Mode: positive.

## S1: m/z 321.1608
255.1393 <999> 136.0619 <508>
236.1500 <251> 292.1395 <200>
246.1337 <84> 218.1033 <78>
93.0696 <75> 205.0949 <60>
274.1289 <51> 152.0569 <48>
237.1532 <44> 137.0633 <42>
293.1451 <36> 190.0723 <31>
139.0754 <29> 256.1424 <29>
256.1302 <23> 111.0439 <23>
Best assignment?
Low-mass fragments fit 136.0619 C5H6N5+, 93.0696 C7H9+. Possible markers: 136.0619 (protonated adenine). No formula scored well. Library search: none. tR 185 s.

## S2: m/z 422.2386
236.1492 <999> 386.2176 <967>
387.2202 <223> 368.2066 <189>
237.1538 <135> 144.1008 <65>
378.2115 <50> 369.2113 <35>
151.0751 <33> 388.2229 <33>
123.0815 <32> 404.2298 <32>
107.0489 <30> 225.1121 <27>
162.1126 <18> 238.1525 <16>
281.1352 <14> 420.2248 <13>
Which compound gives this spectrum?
Tentative composition C19H36NO9+. tR 187 s.
Peak formulas, by exact mass: 368.2066 C19H30NO6+ (loss of 3 H2O); 378.2115 C17H32NO8+ (loss of C2H4O); 386.2176 C19H32NO7+ (loss of 2 H2O)

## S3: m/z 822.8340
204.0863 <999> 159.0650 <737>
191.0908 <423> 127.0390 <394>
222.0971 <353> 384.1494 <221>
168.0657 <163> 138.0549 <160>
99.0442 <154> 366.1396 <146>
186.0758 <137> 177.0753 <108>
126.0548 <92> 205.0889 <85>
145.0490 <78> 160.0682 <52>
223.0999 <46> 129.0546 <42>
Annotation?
Low-mass fragments fit 168.0657 C8H10NO3+, 138.0549 C7H8NO2+, 127.0390 C6H7O3+, 126.0548 C6H8NO2+, 99.0442 C5H7O2+. No formula scored well. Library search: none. tR 193 s.

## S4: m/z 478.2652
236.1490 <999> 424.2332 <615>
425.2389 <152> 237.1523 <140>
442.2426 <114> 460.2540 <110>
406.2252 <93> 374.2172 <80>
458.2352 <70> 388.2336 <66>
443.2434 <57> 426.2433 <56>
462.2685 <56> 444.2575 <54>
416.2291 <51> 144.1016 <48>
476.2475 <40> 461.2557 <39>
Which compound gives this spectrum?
Neutral losses: H2O to 460.2540, 2 H2O to 442.2426, 3 H2O to 424.2332. No formula scored well. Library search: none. tR 196 s.

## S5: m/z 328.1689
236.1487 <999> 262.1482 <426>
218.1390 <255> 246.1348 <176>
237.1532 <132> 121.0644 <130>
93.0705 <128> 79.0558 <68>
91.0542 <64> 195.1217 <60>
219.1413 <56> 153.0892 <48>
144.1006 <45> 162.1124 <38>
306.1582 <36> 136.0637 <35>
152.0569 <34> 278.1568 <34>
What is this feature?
Low-mass fragments fit 93.0705 C7H9+, 91.0542 C7H7+. No formula scored well. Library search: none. tR 197 s.

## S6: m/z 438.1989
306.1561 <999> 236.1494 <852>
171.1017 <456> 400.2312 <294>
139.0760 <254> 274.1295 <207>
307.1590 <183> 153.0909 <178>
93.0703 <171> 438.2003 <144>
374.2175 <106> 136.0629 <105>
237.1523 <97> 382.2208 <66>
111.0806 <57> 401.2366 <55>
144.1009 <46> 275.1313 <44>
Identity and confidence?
Neutral losses: C5H8O4 to 306.1561. Low-mass fragments fit 171.1017 C9H15O3+, 139.0760 C8H11O2+, 111.0806 C7H11O+, 93.0703 C7H9+. No formula scored well. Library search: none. tR 198 s.

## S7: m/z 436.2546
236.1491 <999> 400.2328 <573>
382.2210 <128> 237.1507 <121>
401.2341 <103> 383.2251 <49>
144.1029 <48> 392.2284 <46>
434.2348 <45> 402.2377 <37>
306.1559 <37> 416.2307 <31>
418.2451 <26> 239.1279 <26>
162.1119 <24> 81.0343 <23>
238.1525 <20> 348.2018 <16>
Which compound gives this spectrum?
Neutral losses: 2 H2O to 400.2328. Formula candidates: C20H38NO9+ (67% of fragment height). Top candidate: [M+H]+ of C20H37NO9. If C20H38NO9+: assigned ions: 400.2328 C20H34NO7+, 392.2284 C18H34NO8+, 382.2210 C20H32NO6+. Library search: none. tR 201 s.

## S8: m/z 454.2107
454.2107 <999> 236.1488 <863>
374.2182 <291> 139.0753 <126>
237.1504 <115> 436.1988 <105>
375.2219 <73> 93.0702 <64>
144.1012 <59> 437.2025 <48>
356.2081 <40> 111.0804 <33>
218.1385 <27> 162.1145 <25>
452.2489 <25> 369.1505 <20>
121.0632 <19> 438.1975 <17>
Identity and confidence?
Neutral losses: H2O to 436.1988. Low-mass fragments fit 93.0702 C7H9+. No formula scored well. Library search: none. tR 207 s.

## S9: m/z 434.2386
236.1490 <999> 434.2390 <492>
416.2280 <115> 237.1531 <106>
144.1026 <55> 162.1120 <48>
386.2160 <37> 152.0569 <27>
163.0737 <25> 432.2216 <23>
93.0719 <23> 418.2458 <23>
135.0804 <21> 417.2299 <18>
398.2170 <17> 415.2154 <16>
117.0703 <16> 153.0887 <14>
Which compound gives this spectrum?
Neutral losses: H2O to 416.2280. Low-mass fragments fit 144.1026 C7H14NO2+. No formula scored well. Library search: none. tR 212 s.

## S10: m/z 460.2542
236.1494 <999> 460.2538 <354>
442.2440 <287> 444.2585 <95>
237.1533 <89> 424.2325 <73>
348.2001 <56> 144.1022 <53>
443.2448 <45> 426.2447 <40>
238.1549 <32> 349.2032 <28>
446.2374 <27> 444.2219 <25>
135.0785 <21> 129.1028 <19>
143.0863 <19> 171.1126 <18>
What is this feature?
Neutral losses: H2O to 442.2440. Low-mass fragments fit 144.1022 C7H14NO2+. No formula scored well. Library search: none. tR 213 s.

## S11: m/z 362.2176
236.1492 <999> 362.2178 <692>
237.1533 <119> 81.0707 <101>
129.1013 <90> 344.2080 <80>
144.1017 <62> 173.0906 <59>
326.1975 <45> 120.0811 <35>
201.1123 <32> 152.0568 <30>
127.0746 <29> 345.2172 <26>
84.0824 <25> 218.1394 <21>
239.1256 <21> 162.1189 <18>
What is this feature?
Formula candidates: C17H32NO7+ (56% of fragment height). Top candidate: [M+H]+ of C17H31NO7. If C17H32NO7+: fragment formulas: 344.2080 C17H30NO6+, 326.1975 C17H28NO5+, 144.1017 C7H14NO2+, 81.0707 C6H9+. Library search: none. tR 216 s.

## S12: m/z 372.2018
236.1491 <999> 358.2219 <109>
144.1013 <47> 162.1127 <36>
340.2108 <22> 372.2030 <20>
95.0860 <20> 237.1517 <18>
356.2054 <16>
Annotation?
Formula candidates: C18H30NO7+ (86% of fragment height). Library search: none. tR 218 s.

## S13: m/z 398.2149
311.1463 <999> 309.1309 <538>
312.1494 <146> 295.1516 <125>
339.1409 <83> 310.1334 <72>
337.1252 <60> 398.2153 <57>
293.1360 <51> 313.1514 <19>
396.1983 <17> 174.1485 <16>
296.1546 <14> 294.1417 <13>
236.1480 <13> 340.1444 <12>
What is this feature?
A weak lead: LDGTS 8:1;O, C18H33NO7, [M+Na]+. Another ion of the same compound would help confirm this. tR 224 s.
Peak formulas, by exact mass: 293.1360 C14H22NaO5+; 295.1516 C14H24NaO5+; 309.1309 C14H22NaO6+ (loss of C4H11NO); 311.1463 C14H24NaO6+ (loss of C4H9NO); 339.1409 C15H24NaO7+ (loss of C3H9N); 398.2153 C18H33NNaO7+ precursor

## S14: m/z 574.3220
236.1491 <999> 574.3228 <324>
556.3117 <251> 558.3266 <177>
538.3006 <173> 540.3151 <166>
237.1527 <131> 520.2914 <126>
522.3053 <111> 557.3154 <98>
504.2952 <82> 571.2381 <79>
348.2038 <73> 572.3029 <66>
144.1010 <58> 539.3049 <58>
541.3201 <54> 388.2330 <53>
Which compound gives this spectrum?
Neutral losses: H2O to 556.3117, 2 H2O to 538.3006, 3 H2O to 520.2914. No formula scored well. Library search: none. tR 226 s.

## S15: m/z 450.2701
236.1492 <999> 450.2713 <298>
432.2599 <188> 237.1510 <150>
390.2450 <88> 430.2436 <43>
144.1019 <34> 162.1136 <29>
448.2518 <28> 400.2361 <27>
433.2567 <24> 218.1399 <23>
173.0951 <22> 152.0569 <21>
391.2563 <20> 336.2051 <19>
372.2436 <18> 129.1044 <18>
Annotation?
Neutral losses: H2O to 432.2599. No formula scored well. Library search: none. tR 226 s.

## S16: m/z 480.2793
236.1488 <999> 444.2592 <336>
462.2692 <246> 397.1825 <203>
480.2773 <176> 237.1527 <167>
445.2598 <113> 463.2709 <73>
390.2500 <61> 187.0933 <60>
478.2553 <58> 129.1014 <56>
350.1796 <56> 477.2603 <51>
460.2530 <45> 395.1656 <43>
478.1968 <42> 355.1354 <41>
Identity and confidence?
Neutral losses: H2O to 462.2692, 2 H2O to 444.2592. No formula scored well. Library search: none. tR 226 s.

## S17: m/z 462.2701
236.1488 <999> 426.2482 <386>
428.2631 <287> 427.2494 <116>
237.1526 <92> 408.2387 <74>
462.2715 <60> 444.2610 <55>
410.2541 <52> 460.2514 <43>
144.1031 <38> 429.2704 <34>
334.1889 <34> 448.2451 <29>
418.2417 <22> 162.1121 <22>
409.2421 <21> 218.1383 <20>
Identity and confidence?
Neutral losses: 2 H2O to 426.2482. Formula candidates: C22H40NO9+ (67% of fragment height). Top candidate: [M+H]+ of C22H39NO9. If C22H40NO9+: main product ions: 444.2610 C22H38NO8+, 426.2482 C22H36NO7+, 408.2387 C22H34NO6+. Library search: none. tR 227 s.

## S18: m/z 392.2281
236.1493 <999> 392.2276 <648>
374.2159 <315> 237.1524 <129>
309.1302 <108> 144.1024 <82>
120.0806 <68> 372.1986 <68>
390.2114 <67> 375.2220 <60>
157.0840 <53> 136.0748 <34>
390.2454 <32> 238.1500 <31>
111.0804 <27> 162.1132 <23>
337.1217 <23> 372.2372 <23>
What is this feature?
Tentative composition C18H34NO8+. Another ion of the same compound would help confirm this. tR 229 s.
Peak formulas, by exact mass: 120.0806 C8H10N+; 144.1024 C7H14NO2+; 374.2159 C18H32NO7+ (loss of H2O); 392.2276 C18H34NO8+ precursor

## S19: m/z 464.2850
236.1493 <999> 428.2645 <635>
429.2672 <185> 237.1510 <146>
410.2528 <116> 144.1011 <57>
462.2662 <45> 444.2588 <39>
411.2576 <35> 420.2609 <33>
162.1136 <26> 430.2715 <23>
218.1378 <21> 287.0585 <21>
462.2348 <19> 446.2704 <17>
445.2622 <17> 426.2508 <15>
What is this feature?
Neutral losses: 2 H2O to 428.2645, 3 H2O to 410.2528. Formula candidates: C22H42NO9+ (67% of fragment height). If C22H42NO9+: main product ions: 428.2645 C22H38NO7+, 410.2528 C22H36NO6+. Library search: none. tR 231 s.

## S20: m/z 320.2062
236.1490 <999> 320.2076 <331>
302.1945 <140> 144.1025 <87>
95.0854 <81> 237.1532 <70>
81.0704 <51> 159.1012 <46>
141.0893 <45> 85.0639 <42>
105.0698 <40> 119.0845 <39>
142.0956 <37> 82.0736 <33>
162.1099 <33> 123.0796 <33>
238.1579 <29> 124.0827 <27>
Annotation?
Neutral losses: H2O to 302.1945. Formula candidates: C15H30NO6+ (47% of fragment height). Top candidate: [M+H]+ of C15H29NO6. If C15H30NO6+: assigned ions: 159.1012 C8H15O3+, 144.1025 C7H14NO2+, 105.0698 C8H9+, 95.0854 C7H11+, 85.0639 C5H9O+, 81.0704 C6H9+. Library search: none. tR 231 s.

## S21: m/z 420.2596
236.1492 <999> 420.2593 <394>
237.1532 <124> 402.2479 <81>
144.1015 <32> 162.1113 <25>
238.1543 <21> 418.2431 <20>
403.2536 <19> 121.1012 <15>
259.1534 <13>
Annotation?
Tentative composition C20H38NO8+. tR 234 s.
Peak formulas, by exact mass: 402.2479 C20H36NO7+ (loss of H2O); 420.2593 C20H38NO8+ precursor

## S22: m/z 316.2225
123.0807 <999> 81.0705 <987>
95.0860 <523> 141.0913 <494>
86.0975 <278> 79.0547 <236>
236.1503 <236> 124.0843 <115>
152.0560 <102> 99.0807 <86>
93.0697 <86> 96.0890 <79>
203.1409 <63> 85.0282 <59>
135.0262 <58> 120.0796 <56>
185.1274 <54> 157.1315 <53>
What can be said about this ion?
C15H30N3O4+; most likely C15H29N3O4 as [M+H]+. No structure assigned. A better scan would help confirm this. tR 235 s.
Ranked candidates for C15H29N3O4 [M+H]+: Leu-Ala-Leu, CC(C)CC(N)C(=O)NC(C)C(=O)NC(CC(C)C)C(=O)O (0.10); none of these (0.90)
Peak formulas, by exact mass: 79.0547 C6H7+; 81.0705 C6H9+; 85.0282 C4H5O2+; 93.0697 C7H9+; 95.0860 C7H11+; 99.0807 C6H11O+; 123.0807 C8H11O+; 141.0913 C8H13O2+; 185.1274 C9H17N2O2+

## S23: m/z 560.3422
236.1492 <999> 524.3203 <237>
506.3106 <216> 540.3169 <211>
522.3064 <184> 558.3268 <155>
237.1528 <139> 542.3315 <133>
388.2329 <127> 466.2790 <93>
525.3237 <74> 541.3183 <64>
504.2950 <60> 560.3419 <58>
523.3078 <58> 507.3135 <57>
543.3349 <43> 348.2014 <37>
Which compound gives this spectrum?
Neutral losses: H2O to 542.3315, 2 H2O to 524.3203, 3 H2O to 506.3106. No formula scored well. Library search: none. tR 241 s.

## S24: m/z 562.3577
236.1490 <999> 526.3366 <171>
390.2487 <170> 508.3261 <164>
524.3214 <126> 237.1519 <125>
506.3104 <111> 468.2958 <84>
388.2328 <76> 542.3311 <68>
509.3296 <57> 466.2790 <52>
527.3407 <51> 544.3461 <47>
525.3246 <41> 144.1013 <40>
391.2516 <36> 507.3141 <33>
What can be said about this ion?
Tentative composition C28H52NO10+. tR 244 s.
Peak formulas, by exact mass: 144.1013 C7H14NO2+; 388.2328 C19H34NO7+; 390.2487 C19H36NO7+; 466.2790 C25H40NO7+ (loss of C3H12O3); 468.2958 C25H42NO7+ (loss of C3H10O3); 508.3261 C28H46NO7+ (loss of 3 H2O); 526.3366 C28H48NO8+ (loss of 2 H2O); 544.3461 C28H50NO9+ (loss of H2O)

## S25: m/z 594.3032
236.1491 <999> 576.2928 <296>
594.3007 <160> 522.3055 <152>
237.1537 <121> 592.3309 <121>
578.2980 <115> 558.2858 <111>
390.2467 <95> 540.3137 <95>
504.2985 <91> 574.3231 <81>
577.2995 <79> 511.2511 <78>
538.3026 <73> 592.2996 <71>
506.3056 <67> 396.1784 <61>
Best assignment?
Tentative composition C32H45NNaO8+. tR 253 s.
Peak formulas, by exact mass: 396.1784 C21H27NNaO5+; 576.2928 C32H43NNaO7+ (loss of H2O); 594.3007 C32H45NNaO8+ precursor

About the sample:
Source: Ulva
Instrument: maXis
Preparation in this study: 50% methanol/water extracts of dried seaweed; LC-MS/MS on a Bruker maXis qTOF.
This injection: material: seaweed thallus; extract: 50% methanol/water
Project: Macroalgae samples from Kona, HI
MassIVE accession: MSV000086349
